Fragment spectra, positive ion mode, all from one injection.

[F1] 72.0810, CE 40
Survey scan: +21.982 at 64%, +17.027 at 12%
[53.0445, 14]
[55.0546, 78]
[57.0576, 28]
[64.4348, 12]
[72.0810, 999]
Ion formula C4H10N+; adduct and structure open. May be an in-source fragment. (p = 1.00). Observed at 17.8 min.
Peaks:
  m/z 55.0546 C4H7+ (loss of NH3)
  m/z 72.0810 precursor

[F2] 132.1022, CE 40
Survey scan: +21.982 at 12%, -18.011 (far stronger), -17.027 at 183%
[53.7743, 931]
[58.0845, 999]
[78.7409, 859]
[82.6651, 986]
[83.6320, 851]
Ion formula C6H14NO2+; adduct and structure open. This ion alone may not settle the call. Much of the strong signal is not assigned to this ion. Observed at 17.7 min.

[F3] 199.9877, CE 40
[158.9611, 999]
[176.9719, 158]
Tentative composition C3H8NO5P2+. (p = 0.51). Observed at 17.7 min.
Peaks:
  m/z 158.9611 CH5O5P2+ (loss of C2H3N)

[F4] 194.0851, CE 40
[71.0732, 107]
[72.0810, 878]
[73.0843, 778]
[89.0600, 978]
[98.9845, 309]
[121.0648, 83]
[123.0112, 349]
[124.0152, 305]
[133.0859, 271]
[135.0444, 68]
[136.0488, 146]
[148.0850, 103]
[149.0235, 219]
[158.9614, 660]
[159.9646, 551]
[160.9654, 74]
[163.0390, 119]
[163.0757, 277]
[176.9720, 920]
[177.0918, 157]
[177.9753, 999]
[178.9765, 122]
Ion formula C7H16NO3S+; adduct and structure open. This ion alone may not settle the call. Much of the strong signal is not assigned to this ion. The spectrum may be mixed. Observed at 17.7 min.

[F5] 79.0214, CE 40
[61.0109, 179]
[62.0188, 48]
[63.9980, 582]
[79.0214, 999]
[M+H]+ of C2H6OS; probably Dimethyl sulfoxide, C[S+](C)[O-] or a near isomer. (p = 0.87). Observed at 17.7 min.
Ranked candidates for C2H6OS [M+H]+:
  0.45 Dimethyl sulfoxide, C[S+](C)[O-]
  0.55 something else
Peaks:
  m/z 61.0109 C2H5S+ (loss of H2O)
  m/z 79.0214 precursor

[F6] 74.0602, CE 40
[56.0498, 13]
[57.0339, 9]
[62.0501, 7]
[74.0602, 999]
Ion formula C3H8NO+; adduct and structure open. (p = 1.00). Observed at 17.7 min.
Ranked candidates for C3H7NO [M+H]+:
  0.08 Propanamide, CCC(N)=O
  0.08 2-aminoprop-2-en-1-ol, C=C(N)CO
  0.08 N-Methylacetamide, CNC(C)=O
  0.08 Aminoacetone, CC(=O)CN
  0.06 3-aminoprop-2-en-1-ol, NC=CCO
  0.62 something else
Peaks:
  m/z 56.0498 C3H6N+ (loss of H2O)
  m/z 57.0339 C3H5O+ (loss of NH3)
  m/z 74.0602 precursor

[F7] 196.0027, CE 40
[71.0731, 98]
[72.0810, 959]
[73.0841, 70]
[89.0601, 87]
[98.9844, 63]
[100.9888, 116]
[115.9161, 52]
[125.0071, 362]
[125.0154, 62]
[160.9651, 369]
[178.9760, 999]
Likely inorganic or metal-containing ion. (p = 0.80) The spectrum may be mixed. Observed at 17.7 min.

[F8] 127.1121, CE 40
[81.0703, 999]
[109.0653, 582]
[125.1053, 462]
Ion formula C8H15O+; adduct and structure open. The spectrum may be mixed. Observed at 17.7 min.

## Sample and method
Mass spectrometer: Thermo Q Exactive HF-X Orbitrap
Preparation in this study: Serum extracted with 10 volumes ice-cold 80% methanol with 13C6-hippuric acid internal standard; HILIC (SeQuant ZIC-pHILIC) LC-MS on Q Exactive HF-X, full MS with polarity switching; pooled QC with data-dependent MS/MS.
Sample metadata: method: positive ion data-dependent MS/MS; run type: pooled QC; chromatography: HILIC; SeQuant ZIC- pHILIC (150 x 2.1mm,5um); material: Blood (serum)
Title: Aromatic Microbial Metabolite Hippuric Acid Potentiates Pro-Inflammatory Responses in Macrophages through TLR-MyD88 Signaling and Lipid Remodeling - Non-targeted metabolomics of C57BL/6 mice infected with Escherichia coli
Accession: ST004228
